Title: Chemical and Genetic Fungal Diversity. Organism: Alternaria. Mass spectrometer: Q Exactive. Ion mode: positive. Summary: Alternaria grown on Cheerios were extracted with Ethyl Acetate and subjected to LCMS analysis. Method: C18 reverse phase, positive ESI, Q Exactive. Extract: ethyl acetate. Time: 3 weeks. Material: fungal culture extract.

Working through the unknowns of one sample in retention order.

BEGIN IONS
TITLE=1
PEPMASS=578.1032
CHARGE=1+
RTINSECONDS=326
151.0386 14 C8H7O3+
152.0422 2
219.0645 3 C12H11O4+
243.0640 1 C14H11O4+
265.0703 1 C13H13O6+
273.0746 4 C15H13O5+
282.0756 2 C16H12NO4+
300.0861 3 C16H14NO5+
318.0756 1 C19H12NO4+
319.0786 2
516.1050 2 C29H19NNaO7+ loss of CH2O3
541.1289 1
542.0946 1
559.1456 1
560.0934 5 C30H19NNaO9+ loss of H2O
561.0992 1
563.0793 2 C29H18NNaO10+•
578.1038 100 C30H21NNaO10+ precursor
END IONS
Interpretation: Ion C30H21NNaO10+, likely [M+Na]+ of C30H21NO10; structure open. Another ion of the same compound would help confirm this.

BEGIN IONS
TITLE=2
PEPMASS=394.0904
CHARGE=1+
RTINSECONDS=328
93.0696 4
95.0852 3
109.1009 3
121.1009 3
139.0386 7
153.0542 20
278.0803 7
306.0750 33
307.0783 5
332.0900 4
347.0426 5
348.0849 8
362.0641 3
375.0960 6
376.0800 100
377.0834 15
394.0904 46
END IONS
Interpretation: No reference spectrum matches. Tentative formulas, best first: C21H16NO7+, score 0.58; C13H20N3O9S+, score 0.40. Top candidate: [M+H]+ of C21H15NO7. If C21H16NO7+: fragments: 376.0800 C21H14NO6+, 348.0849 C20H14NO5+, 306.0750 C18H12NO4+, 278.0803 C17H12NO3+, 153.0542 C8H9O3+, 139.0386 C7H7O3+, 93.0696 C7H9+. Losses from the precursor: H2O to 376.0800.

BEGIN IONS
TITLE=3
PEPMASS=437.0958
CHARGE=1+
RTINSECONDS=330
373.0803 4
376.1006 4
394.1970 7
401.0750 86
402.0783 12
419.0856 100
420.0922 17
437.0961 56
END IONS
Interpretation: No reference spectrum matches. Formula: undetermined. Losses from the precursor: H2O to 419.0856, 2 H2O to 401.0750.

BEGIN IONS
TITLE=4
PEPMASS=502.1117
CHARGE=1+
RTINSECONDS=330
217.0488 25 C12H9O4+
233.0801 6 C13H13O4+
285.0383 19 C15H9O6+
286.0419 4
400.0787 14 C20H16O9+•
418.0905 100 C23H16NO7+ loss of C4H4O2
419.0941 14
436.1010 42 C23H18NO8+ loss of C4H2O
437.1042 5
442.0903 62 C25H16NO7+ loss of C2H4O2
443.0941 11
457.0895 28 C26H17O8+ loss of CH3NO
458.0926 14
460.1010 81 C25H18NO8+ loss of C2H2O
461.1059 13
483.1283 5
484.0969 13
502.1129 40 C27H20NO9+ precursor
END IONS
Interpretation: Ion C27H20NO9+, likely [M+H]+ of C27H19NO9; structure open.

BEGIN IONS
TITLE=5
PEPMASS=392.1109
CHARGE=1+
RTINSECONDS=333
109.0994 4
149.0229 10 C8H5O3+
263.0932 5
373.1171 11
374.1006 100 C22H16NO5+ loss of H2O
375.1036 16
392.1113 30 C22H18NO6+ precursor
END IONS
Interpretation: Ion formula probably C22H18NO6+.

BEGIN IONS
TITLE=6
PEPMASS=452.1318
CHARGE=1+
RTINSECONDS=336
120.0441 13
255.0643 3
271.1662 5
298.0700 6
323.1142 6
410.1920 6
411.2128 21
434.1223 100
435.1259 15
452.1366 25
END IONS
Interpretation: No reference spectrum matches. Tentative formulas, best first: C24H22NO8+, score 0.70; C16H26N3O10S+, score 0.17. If C24H22NO8+: peaks explained: 434.1223 C24H20NO7+, 298.0700 C16H12NO5+, 120.0441 C7H6NO+. Losses from the precursor: H2O to 434.1223.

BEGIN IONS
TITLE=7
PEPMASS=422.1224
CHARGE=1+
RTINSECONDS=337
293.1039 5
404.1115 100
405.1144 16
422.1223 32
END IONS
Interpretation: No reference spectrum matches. Tentative formulas, best first: C21H22ClN3NaO3+, score 0.10. Losses from the precursor: H2O to 404.1115.

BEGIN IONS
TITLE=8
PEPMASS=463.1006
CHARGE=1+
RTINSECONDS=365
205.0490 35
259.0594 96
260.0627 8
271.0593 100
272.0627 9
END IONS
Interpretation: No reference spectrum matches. Tentative formulas, best first: C17H23N2O11S+, score 0.10.

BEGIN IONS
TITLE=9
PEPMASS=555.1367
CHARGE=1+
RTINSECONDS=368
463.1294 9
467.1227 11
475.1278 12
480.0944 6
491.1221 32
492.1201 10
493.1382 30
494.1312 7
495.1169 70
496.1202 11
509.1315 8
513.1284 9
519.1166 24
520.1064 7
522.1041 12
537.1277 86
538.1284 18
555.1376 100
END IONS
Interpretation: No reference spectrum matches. Formula: undetermined. Losses from the precursor: H2O to 537.1277, 2 H2O to 519.1166, C2H4O2 to 495.1169, CH2O2 + H2O to 491.1221.

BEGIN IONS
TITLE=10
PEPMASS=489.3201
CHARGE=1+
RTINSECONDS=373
109.0646 7 C7H9O+
121.0644 24 C8H9O+
123.0800 8 C8H11O+
137.0959 6 C9H13O+
165.0905 6 C10H13O2+
179.1061 19 C11H15O2+
227.1422 7 C16H19O+
257.1533 6 C17H21O2+
259.1686 15 C17H23O2+
325.2147 13 C22H29O2+
343.2255 12 C22H31O3+
375.2516 14 C23H35O4+
421.2725 9 C28H37O3+ loss of CH8O3
439.2834 10 C28H39O4+ loss of CH6O2
471.1039 6
471.3090 100 C29H43O5+ loss of H2O
472.3134 16
489.3201 33 C29H45O6+ precursor
END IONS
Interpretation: Ion formula probably C29H45O6+. This scan alone may not settle the call.

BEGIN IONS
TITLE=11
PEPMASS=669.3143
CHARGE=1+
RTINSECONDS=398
336.1219 8 C20H18NO4+
338.1380 8 C20H20NO4+
453.1920 11 C29H27NO4+•
454.1993 11 C29H28NO4+
506.2696 9
508.2468 14 C33H34NO4+
532.2465 8 C35H34NO4+
550.2578 31 C35H36NO5+
551.2625 7
562.2567 25 C36H36NO5+
576.2361 50 C36H34NO6+ loss of C3H11NO2
577.2396 12
607.2776 20 C37H39N2O6+ loss of C2H6O2
633.2933 24 C39H41N2O6+ loss of 2 H2O
634.2971 7
651.3038 100 C39H43N2O7+ loss of H2O
652.3069 22
669.3125 74 C39H45N2O8+ precursor
END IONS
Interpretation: Ion formula probably C39H45N2O8+.

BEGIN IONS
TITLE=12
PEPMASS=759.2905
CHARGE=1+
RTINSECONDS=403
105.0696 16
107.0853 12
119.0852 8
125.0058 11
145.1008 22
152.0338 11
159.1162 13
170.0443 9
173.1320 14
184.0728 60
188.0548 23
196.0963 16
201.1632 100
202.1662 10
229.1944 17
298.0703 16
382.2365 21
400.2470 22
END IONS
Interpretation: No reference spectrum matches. Tentative formulas, best first: C32H47N4O17+, score 0.30. Low-mass fragments fit 173.1320 C13H17+, 170.0443 C7H8NO4+, 159.1162 C12H15+, 145.1008 C11H13+, 119.0852 C9H11+, 107.0853 C8H11+, 105.0696 C8H9+.

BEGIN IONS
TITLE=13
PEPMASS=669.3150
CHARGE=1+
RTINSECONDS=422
506.2682 7 C34H36NO3+
534.2638 11 C35H36NO4+
535.2698 9
550.2571 44 C35H36NO5+
551.2602 10
562.2570 28 C36H36NO5+
563.2617 8
576.2358 100 C36H34NO6+ loss of C3H11NO2
577.2388 22
589.2666 16 C37H37N2O5+ loss of C2H8O3
594.2468 14 C36H36NO7+ loss of C3H9NO
607.2781 8 C37H39N2O6+ loss of C2H6O2
615.2800 8
633.2925 26 C39H41N2O6+ loss of 2 H2O
634.2951 6
651.3039 80 C39H43N2O7+ loss of H2O
652.3078 20
669.3131 37 C39H45N2O8+ precursor
END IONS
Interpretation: Ion formula probably C39H45N2O8+.

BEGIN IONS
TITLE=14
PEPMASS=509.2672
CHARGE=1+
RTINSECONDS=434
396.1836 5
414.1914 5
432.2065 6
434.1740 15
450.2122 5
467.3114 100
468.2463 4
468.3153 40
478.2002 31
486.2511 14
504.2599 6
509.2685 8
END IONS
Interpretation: Ion formula probably C34H37O4+. Another ion of the same compound would help confirm this. Much of the strong signal is not assigned to this ion.

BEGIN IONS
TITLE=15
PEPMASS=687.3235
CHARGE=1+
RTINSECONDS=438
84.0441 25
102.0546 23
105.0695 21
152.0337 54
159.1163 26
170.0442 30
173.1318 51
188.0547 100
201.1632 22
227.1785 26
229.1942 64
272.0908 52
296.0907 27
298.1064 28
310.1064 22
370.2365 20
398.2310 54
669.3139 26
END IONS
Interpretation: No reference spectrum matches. Formula: undetermined. Losses from the precursor: H2O to 669.3139. Low-mass fragments fit 173.1318 C13H17+, 170.0442 C7H8NO4+, 159.1163 C12H15+, 105.0695 C8H9+, 102.0546 C4H8NO2+, 84.0441 C4H6NO+. Possible markers: 84.0441 (glutamate or glutamine fragment).

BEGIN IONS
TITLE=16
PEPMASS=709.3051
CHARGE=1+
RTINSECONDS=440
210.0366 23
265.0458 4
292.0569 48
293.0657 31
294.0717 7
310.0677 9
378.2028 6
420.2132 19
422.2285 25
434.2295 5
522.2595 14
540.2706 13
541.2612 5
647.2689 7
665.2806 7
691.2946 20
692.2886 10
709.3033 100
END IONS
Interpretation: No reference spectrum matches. Tentative formulas, best first: C35H49O15+, score 0.84. Top candidate: [M+H]+ of C35H48O15. If C35H49O15+: peaks explained: 691.2946 C35H47O14+, 665.2806 C33H45O14+, 647.2689 C33H43O13+, 541.2612 C27H41O11+, 293.0657 C14H13O7+. Losses from the precursor: H2O to 691.2946.

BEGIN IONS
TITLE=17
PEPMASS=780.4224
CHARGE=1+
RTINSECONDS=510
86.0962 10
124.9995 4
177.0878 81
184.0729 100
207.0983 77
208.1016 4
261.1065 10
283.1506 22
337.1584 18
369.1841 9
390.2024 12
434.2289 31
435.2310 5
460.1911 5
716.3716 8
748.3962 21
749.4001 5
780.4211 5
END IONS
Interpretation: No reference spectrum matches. Formula: undetermined. Losses from the precursor: CH4O to 748.3962. Low-mass fragments fit 86.0962 C5H12N+.

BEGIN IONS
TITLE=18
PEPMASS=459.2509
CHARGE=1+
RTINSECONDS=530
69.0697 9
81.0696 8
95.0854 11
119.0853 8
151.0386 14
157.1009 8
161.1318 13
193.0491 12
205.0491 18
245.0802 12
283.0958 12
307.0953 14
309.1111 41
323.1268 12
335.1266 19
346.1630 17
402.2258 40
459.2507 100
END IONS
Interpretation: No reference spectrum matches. Formula: undetermined. Low-mass fragments fit 161.1318 C12H17+, 157.1009 C12H13+, 119.0853 C9H11+, 95.0854 C7H11+, 81.0696 C6H9+, 69.0697 C5H9+.

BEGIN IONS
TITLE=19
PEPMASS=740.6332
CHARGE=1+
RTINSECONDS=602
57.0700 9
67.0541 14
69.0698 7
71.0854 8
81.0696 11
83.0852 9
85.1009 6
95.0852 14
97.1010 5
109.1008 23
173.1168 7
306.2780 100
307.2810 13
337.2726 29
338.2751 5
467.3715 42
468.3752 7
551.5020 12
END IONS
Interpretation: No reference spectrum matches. Formula: undetermined. Low-mass fragments fit 173.1168 C9H17O3+, 109.1008 C8H13+, 95.0852 C7H11+, 85.1009 C6H13+, 83.0852 C6H11+, 81.0696 C6H9+, 71.0854 C5H11+, 69.0698 C5H9+, 67.0541 C5H7+, 57.0700 C4H9+.

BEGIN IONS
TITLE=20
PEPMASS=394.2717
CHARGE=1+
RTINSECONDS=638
57.0701 3 C4H9+
69.0697 6 C5H9+
83.0851 2 C6H11+
95.0853 3 C7H11+
109.1007 2 C8H13+
143.0852 7 C11H11+
157.1006 2 C12H13+
168.1013 3 C9H14NO2+
170.1168 7 C9H16NO2+
182.1170 56 C10H16NO2+
183.1203 3
196.1330 4 C11H18NO2+
199.1477 3 C15H19+
213.1629 17 C16H21+
225.1629 11 C17H21+
268.1813 5
269.1851 2
394.2724 100 C26H36NO2+ precursor
END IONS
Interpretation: Ion formula probably C26H36NO2+.

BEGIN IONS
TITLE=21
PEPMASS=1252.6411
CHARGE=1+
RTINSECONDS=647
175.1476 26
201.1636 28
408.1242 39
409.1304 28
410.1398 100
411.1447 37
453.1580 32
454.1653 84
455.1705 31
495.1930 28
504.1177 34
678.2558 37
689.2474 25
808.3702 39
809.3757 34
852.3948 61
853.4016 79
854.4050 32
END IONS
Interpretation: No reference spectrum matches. Formula: undetermined.

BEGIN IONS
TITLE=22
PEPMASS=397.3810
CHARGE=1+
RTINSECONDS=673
69.0698 33 C5H9+
71.0854 31 C5H11+
81.0697 52 C6H9+
83.0854 29 C6H11+
95.0853 64 C7H11+
107.0853 26 C8H11+
109.1008 74 C8H13+
123.1163 33 C9H15+
133.1008 27 C10H13+
135.1164 60 C10H15+
147.1164 94 C11H15+
149.1320 35 C11H17+
161.1320 87 C12H17+
168.1015 56
175.1475 41 C13H19+
189.1635 26 C14H21+
200.0915 67
397.3813 100 C29H49+ precursor
END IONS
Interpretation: Ion formula probably C29H49+.

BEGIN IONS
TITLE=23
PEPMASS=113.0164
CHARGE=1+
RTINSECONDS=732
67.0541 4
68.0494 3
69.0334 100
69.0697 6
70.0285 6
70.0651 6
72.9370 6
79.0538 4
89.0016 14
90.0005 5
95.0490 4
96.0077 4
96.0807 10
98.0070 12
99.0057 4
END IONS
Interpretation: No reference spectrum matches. Formula: undetermined.
